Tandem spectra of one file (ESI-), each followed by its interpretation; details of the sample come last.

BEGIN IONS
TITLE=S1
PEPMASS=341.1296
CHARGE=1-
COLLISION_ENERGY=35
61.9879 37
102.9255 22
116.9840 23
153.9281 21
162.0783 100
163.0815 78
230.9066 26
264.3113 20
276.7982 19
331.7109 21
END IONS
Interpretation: The ion is C13H18N5O6-. The selected precursor is its M+1 isotope peak. RT = 353 s

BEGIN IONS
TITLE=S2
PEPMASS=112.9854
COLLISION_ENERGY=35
68.9955 100 CF3- (CO2 lost)
84.9903 3
112.9851 4 C2F3O2- precursor
END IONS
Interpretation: [M-H]- of C2HF3O2, probably Trifluoroacetic acid, O=C(O)C(F)(F)F. RT = 354 s.
Chance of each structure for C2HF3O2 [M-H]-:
  Trifluoroacetic acid, O=C(O)C(F)(F)F (0.81)
  something else (0.19)

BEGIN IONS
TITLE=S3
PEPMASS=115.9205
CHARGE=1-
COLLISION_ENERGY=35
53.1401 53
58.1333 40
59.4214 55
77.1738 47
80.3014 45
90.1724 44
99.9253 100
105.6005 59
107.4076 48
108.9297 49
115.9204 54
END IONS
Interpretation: Reads as inorganic or metal-containing ion. A better scan would help confirm this. RT = 356 s

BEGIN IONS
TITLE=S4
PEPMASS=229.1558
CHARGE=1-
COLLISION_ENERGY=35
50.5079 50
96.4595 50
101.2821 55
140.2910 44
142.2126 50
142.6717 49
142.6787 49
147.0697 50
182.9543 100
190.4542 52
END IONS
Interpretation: The ion is C11H21N2O3-. A better scan would help confirm this. Much of the strong signal is not assigned to this ion. The spectrum may be mixed. RT = 357 s

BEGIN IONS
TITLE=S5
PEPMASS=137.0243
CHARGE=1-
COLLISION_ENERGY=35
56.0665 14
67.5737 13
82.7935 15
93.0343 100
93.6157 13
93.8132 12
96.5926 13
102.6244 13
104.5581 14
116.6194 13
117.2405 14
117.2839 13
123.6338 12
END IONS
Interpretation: Likely formula C7H6O3 ([M-H]-, ion C7H5O3-). Much of the strong signal is not assigned to this ion. RT = 358 s

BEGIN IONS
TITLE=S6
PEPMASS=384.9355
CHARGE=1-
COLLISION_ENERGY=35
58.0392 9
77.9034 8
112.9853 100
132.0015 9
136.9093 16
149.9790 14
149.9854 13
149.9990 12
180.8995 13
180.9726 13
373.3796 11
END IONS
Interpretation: Reads as inorganic or metal-containing ion. RT = 359 s

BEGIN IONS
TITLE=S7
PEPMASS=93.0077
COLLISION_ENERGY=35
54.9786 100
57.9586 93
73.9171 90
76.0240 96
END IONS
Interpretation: Reads as inorganic or metal-containing ion. RT = 360 s

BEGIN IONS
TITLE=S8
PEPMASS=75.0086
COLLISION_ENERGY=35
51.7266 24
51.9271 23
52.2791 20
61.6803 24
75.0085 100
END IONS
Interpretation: The ion is C2H3O3-. A better scan would help confirm this. RT = 361 s

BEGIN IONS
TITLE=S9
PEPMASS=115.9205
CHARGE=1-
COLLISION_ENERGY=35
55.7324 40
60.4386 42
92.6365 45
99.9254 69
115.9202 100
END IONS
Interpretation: Reads as inorganic or metal-containing ion. A better scan would help confirm this. RT = 362 s

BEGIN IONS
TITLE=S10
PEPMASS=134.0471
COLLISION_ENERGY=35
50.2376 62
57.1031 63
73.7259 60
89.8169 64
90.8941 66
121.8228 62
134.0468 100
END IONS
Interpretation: Best ion formula, uncertain: C5H4N5-. A better scan would help confirm this. Much of the strong signal is not assigned to this ion. RT = 362 s

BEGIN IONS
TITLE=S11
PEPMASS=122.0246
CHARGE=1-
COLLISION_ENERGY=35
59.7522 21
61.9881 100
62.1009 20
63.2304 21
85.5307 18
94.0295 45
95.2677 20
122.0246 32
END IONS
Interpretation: Best ion formula, uncertain: C6H4NO2-. Much of the strong signal is not assigned to this ion. RT = 363 s

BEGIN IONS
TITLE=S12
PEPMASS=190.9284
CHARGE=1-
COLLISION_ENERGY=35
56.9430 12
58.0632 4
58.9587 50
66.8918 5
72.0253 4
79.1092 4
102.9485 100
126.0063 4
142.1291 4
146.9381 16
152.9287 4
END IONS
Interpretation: Reads as inorganic or metal-containing ion. RT = 365 s

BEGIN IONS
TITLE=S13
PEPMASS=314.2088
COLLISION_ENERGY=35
88.0399 100 C3H6NO2-
157.1342 26 C8H17N2O- (C7H11NO3 lost)
206.2483 25
314.2086 53 C15H28N3O4- precursor
END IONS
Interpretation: Likely formula C15H29N3O4 ([M-H]-, ion C15H28N3O4-). RT = 366 s.
Chance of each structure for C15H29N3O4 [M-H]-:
  Ile-Ile-Ala, CCC(C)C(N)C(=O)NC(C(=O)NC(C)C(=O)O)C(C)CC (0.30)
  Leu-Leu-Ala, CC(C)CC(N)C(=O)NC(CC(C)C)C(=O)NC(C)C(=O)O (0.17)
  Ile-Leu-Ala, CCC(C)C(N)C(=O)NC(CC(C)C)C(=O)NC(C)C(=O)O (0.06)
  Leu-Ile-Ala, CCC(C)C(NC(=O)C(N)CC(C)C)C(=O)NC(C)C(=O)O (0.05)
  something else (0.42)

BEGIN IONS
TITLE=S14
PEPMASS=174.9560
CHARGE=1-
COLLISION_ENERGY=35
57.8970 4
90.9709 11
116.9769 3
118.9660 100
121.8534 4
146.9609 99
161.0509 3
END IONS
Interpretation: Probably not a sample metabolite as such: calcium adduct ion, CaC3H3O6-. RT = 366 s

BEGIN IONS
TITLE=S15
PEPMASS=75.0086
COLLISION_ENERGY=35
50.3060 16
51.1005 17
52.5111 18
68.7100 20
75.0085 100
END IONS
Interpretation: The ion is C2H3O3-. A better scan would help confirm this. RT = 367 s

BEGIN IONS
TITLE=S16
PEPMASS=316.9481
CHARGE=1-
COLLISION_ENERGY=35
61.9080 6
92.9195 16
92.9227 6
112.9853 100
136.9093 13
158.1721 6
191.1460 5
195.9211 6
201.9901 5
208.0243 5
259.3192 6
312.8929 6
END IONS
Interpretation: Reads as inorganic or metal-containing ion. RT = 367 s

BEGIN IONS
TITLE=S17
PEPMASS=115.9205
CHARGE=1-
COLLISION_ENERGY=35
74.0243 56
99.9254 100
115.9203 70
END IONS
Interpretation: Reads as inorganic or metal-containing ion. A better scan would help confirm this. RT = 368 s

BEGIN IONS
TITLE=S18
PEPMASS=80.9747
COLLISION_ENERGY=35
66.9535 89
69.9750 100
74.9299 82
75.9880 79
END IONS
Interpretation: Reads as inorganic or metal-containing ion. RT = 368 s

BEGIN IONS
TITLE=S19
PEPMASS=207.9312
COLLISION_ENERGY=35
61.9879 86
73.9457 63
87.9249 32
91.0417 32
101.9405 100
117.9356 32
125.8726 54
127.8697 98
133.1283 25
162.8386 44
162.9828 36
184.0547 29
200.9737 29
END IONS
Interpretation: Reads as inorganic or metal-containing ion. RT = 369 s

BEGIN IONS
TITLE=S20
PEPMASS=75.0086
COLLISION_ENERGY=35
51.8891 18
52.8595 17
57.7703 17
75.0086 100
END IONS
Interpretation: The ion is C2H3O3-. A better scan would help confirm this. RT = 372 s

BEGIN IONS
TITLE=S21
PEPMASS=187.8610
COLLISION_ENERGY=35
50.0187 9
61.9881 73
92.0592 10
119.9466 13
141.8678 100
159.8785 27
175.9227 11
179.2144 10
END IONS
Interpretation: Reads as inorganic or metal-containing ion. A better scan would help confirm this. RT = 372 s

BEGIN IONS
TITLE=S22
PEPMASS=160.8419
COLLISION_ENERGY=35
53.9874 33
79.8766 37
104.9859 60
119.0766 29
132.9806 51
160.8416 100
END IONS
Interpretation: Reads as inorganic or metal-containing ion. A better scan would help confirm this. RT = 373 s

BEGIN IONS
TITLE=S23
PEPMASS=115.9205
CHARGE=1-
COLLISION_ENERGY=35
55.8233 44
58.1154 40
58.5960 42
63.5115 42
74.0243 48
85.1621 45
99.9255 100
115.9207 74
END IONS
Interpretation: Reads as inorganic or metal-containing ion. A better scan would help confirm this. RT = 373 s

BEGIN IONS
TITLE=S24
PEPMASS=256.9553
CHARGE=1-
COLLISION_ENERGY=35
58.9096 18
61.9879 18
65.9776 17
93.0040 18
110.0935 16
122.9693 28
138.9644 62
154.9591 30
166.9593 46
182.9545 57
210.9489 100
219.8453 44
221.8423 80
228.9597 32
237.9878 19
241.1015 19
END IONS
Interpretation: Reads as inorganic or metal-containing ion. RT = 373 s

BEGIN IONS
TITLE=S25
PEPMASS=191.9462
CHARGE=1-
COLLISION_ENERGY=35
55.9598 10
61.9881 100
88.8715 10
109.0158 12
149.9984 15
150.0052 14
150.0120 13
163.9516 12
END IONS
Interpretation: Reads as inorganic or metal-containing ion. A better scan would help confirm this. RT = 373 s

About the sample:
Sample origin: Vibrio cholerae
Acquired on: Thermo Fusion Orbitrap
Method: rp neg
Strain: N16961 background
Material: bacterial cells
Project: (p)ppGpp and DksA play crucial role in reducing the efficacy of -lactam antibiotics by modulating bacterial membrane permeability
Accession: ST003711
